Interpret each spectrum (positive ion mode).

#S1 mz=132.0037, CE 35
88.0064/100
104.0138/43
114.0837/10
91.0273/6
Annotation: Likely inorganic or metal-containing ion. This scan alone may not settle the call. Retention 185 s.

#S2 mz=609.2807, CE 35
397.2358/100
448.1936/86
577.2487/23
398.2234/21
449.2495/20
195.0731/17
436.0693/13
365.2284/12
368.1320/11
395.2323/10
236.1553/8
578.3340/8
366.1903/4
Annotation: [M+H]+ of C33H40N2O9; best candidate, uncertain: Reserpine, COC(=O)C1C2CC3c4[nH]c5cc(OC)ccc5c4CCN3CC2CC(OC(=O)c2cc(OC)c(OC)c(OC)c2)C1OC. This scan alone may not settle the call. Retention 180 s.
Peaks:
- 366.1903 = C19H28NO6+
- 368.1320 = C17H22NO8+
- 395.2323 = C24H31N2O3+
Structure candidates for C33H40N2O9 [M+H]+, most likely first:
- Reserpine, COC(=O)C1C2CC3c4[nH]c5cc(OC)ccc5c4CCN3CC2CC(OC(=O)c2cc(OC)c(OC)c(OC)c2)C1OC (0.52)
- Methoserpidine, COC(=O)C1C2CC3c4[nH]c5ccc(OC)cc5c4CCN3CC2CC(OC(=O)c2cc(OC)c(OC)c(OC)c2)C1OC (0.14)
- other (0.34)

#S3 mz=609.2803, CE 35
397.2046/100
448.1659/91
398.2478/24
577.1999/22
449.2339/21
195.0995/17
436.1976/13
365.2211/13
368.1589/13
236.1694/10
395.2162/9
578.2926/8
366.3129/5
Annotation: [M+H]+ of C33H40N2O9; best candidate, uncertain: Reserpine, COC(=O)C1C2CC3c4[nH]c5cc(OC)ccc5c4CCN3CC2CC(OC(=O)c2cc(OC)c(OC)c(OC)c2)C1OC. Retention 174 s.
Peaks:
- 195.0995 = C6H15N2O5+
- 365.2211 = C23H29N2O2+
- 395.2162 = C20H31N2O6+
- 398.2478 = C28H32NO+
- 436.1976 = C22H30NO8+
- 449.2339 = C28H33O5+
Structure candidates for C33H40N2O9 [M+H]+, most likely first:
- Reserpine, COC(=O)C1C2CC3c4[nH]c5cc(OC)ccc5c4CCN3CC2CC(OC(=O)c2cc(OC)c(OC)c(OC)c2)C1OC (0.56)
- other (0.44)

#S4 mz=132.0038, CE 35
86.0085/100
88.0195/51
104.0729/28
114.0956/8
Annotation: Likely inorganic or metal-containing ion. This scan alone may not settle the call. Retention 180 s.

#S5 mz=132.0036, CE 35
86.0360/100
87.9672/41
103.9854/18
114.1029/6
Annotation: Likely inorganic or metal-containing ion. This scan alone may not settle the call. Retention 193 s.

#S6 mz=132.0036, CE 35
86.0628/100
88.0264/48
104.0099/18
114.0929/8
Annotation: Likely inorganic or metal-containing ion. This scan alone may not settle the call. Retention 189 s.

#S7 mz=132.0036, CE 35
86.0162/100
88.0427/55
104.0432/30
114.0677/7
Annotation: Likely inorganic or metal-containing ion. This scan alone may not settle the call. Retention 175 s.

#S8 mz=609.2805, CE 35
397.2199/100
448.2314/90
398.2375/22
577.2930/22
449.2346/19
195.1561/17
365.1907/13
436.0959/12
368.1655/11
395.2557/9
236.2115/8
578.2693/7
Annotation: Ion formula probably C33H41N2O9+. Retention 191 s.

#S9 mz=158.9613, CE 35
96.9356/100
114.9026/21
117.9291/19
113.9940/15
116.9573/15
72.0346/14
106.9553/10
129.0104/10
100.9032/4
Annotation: Likely inorganic or metal-containing ion. Retention 171 s.

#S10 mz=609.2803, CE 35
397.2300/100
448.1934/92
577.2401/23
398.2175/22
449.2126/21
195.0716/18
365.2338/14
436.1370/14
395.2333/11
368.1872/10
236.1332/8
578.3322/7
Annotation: Composition C33H41N2O9+; not identified further. This scan alone may not settle the call. Retention 183 s.
Peaks:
- 365.2338 = C21H33O5+
- 368.1872 = C22H26NO4+
- 398.2175 = C20H32NO7+
- 436.1370 = C24H22NO7+

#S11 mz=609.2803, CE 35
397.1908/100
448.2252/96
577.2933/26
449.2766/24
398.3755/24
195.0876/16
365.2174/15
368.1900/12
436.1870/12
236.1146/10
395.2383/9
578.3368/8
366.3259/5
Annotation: [M+H]+ of C33H40N2O9; best candidate, uncertain: Reserpine, COC(=O)C1C2CC3c4[nH]c5cc(OC)ccc5c4CCN3CC2CC(OC(=O)c2cc(OC)c(OC)c(OC)c2)C1OC. This scan alone may not settle the call. Retention 189 s.
Peaks:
- 195.0876 = C7H15O6+
- 236.1146 = C9H18NO6+
- 365.2174 = C17H33O8+
- 368.1900 = C15H30NO9+
- 397.1908 = C26H25N2O2+
- 448.2252 = C31H30NO2+
Structure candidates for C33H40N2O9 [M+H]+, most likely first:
- Reserpine, COC(=O)C1C2CC3c4[nH]c5cc(OC)ccc5c4CCN3CC2CC(OC(=O)c2cc(OC)c(OC)c(OC)c2)C1OC (0.58)
- Methoserpidine, COC(=O)C1C2CC3c4[nH]c5ccc(OC)cc5c4CCN3CC2CC(OC(=O)c2cc(OC)c(OC)c(OC)c2)C1OC (0.06)
- other (0.36)

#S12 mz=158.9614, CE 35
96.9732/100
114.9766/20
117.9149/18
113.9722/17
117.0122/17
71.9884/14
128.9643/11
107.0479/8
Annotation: Likely inorganic or metal-containing ion. Retention 191 s.

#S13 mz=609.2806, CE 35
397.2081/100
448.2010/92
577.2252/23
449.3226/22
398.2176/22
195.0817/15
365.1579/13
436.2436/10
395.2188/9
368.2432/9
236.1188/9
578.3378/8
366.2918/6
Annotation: Tentatively Reserpine, COC(=O)C1C2CC3c4[nH]c5cc(OC)ccc5c4CCN3CC2CC(OC(=O)c2cc(OC)c(OC)c(OC)c2)C1OC or a related isomer (C33H40N2O9, [M+H]+). Retention 185 s.
Peaks:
- 195.0817 = C14H11O+
- 368.2432 = C20H34NO5+
- 398.2176 = C20H32NO7+
Structure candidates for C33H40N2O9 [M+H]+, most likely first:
- Reserpine, COC(=O)C1C2CC3c4[nH]c5cc(OC)ccc5c4CCN3CC2CC(OC(=O)c2cc(OC)c(OC)c(OC)c2)C1OC (0.32)
- Methoserpidine, COC(=O)C1C2CC3c4[nH]c5ccc(OC)cc5c4CCN3CC2CC(OC(=O)c2cc(OC)c(OC)c(OC)c2)C1OC (0.23)
- COC(=O)C1C2CC3c4[nH]c5cc(CO)ccc5c4CCN3CC2CC(OC(=O)c2cc(OC)c(OC)c(OC)c2)C1OC (0.04)
- COC(=O)C1C2CC3C4N=c5cc(OC)ccc5=C4CCN3CC2CC(OC(=O)c2cc(OC)c(OC)c(OC)c2)C1OC (0.04)
- other (0.37)

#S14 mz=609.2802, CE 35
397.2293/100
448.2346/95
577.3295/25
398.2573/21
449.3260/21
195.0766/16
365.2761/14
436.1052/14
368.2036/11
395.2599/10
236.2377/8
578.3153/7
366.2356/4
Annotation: [M+H]+ of C33H40N2O9; best candidate, uncertain: Reserpine, COC(=O)C1C2CC3c4[nH]c5cc(OC)ccc5c4CCN3CC2CC(OC(=O)c2cc(OC)c(OC)c(OC)c2)C1OC. This scan alone may not settle the call. Retention 192 s.
Peaks:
- 195.0766 = C9H11N2O3+
- 236.2377 = C16H30N+
- 395.2599 = C26H35O3+
- 397.2293 = C27H29N2O+
- 436.1052 = C23H18NO8+
- 448.2346 = C24H34NO7+
Structure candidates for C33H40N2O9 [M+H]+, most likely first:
- Reserpine, COC(=O)C1C2CC3c4[nH]c5cc(OC)ccc5c4CCN3CC2CC(OC(=O)c2cc(OC)c(OC)c(OC)c2)C1OC (0.52)
- Methoserpidine, COC(=O)C1C2CC3c4[nH]c5ccc(OC)cc5c4CCN3CC2CC(OC(=O)c2cc(OC)c(OC)c(OC)c2)C1OC (0.15)
- COC(=O)C1=C(OC)C(OC(=O)c2cc(OC)c(OC)c(OC)c2)CC2CN3CCC4c5ccc(OC)cc5NC4C3CC12 (0.04)
- other (0.29)

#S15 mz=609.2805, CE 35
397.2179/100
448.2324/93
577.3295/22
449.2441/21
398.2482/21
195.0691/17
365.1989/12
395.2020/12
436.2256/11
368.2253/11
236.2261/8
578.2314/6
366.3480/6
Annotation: Ion formula probably C33H41N2O9+. Retention 176 s.
Peaks:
- 398.2482 = C28H32NO+
- 436.2256 = C30H30NO2+
- 448.2324 = C24H34NO7+

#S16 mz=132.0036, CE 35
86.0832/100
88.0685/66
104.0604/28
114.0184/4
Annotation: Likely inorganic or metal-containing ion. This scan alone may not settle the call. Retention 176 s.

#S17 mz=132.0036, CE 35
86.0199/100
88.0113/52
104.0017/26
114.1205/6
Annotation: Likely inorganic or metal-containing ion. This scan alone may not settle the call. Retention 173 s.

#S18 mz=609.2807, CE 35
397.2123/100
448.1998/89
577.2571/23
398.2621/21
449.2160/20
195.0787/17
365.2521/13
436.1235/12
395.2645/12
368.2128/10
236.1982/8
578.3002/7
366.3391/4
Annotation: [M+H]+ of C33H40N2O9; best candidate, uncertain: Reserpine, COC(=O)C1C2CC3c4[nH]c5cc(OC)ccc5c4CCN3CC2CC(OC(=O)c2cc(OC)c(OC)c(OC)c2)C1OC. Retention 187 s.
Peaks:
- 195.0787 = C14H11O+
- 449.2160 = C24H33O8+
- 577.2571 = C32H37N2O8+ loss of CH4O
Structure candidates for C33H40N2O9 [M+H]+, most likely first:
- Reserpine, COC(=O)C1C2CC3c4[nH]c5cc(OC)ccc5c4CCN3CC2CC(OC(=O)c2cc(OC)c(OC)c(OC)c2)C1OC (0.56)
- Methoserpidine, COC(=O)C1C2CC3c4[nH]c5ccc(OC)cc5c4CCN3CC2CC(OC(=O)c2cc(OC)c(OC)c(OC)c2)C1OC (0.17)
- COC(=O)C1C2CC3c4[nH]c5cc(CO)ccc5c4CCN3CC2CC(OC(=O)c2cc(OC)c(OC)c(OC)c2)C1OC (0.04)
- COC(=O)C1C2CC3C4N=c5cc(OC)ccc5=C4CCN3CC2CC(OC(=O)c2cc(OC)c(OC)c(OC)c2)C1OC (0.03)
- other (0.20)

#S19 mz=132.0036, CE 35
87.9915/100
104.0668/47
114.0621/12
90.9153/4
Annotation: Likely inorganic or metal-containing ion. This scan alone may not settle the call. Retention 178 s.

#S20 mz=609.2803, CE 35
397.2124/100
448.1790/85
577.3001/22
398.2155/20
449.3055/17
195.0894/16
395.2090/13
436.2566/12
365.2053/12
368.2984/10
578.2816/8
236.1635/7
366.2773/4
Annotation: [M+H]+ of C33H40N2O9; best candidate, uncertain: Reserpine, COC(=O)C1C2CC3c4[nH]c5cc(OC)ccc5c4CCN3CC2CC(OC(=O)c2cc(OC)c(OC)c(OC)c2)C1OC. Retention 172 s.
Peaks:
- 236.1635 = C14H22NO2+
- 365.2053 = C19H29N2O5+
- 366.2773 = C25H36NO+
- 448.1790 = C26H26NO6+
- 449.3055 = C30H41O3+
Structure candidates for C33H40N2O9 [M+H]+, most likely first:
- Reserpine, COC(=O)C1C2CC3c4[nH]c5cc(OC)ccc5c4CCN3CC2CC(OC(=O)c2cc(OC)c(OC)c(OC)c2)C1OC (0.56)
- Methoserpidine, COC(=O)C1C2CC3c4[nH]c5ccc(OC)cc5c4CCN3CC2CC(OC(=O)c2cc(OC)c(OC)c(OC)c2)C1OC (0.07)
- other (0.37)

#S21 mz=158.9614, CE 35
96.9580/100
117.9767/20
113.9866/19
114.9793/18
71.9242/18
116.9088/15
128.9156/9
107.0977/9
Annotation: Likely inorganic or metal-containing ion. Retention 182 s.

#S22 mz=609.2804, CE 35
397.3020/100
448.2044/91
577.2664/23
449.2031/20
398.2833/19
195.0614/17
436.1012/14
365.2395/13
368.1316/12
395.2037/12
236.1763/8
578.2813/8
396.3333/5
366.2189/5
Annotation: Ion formula probably C33H41N2O9+. Retention 181 s.
Peaks:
- 195.0614 = C5H11N2O6+
- 368.1316 = C17H22NO8+
- 398.2833 = C29H36N+
- 436.1012 = C23H18NO8+

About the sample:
Study organism: Cucurbita maxima
Acquired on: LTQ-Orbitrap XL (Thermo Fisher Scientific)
This injection: isolate: KDRI2022_SE67_CM0001; tissue: fruit; treatment: raw; organism: Cucurbita maxima
Title: LC-MS analysis of boiled squash
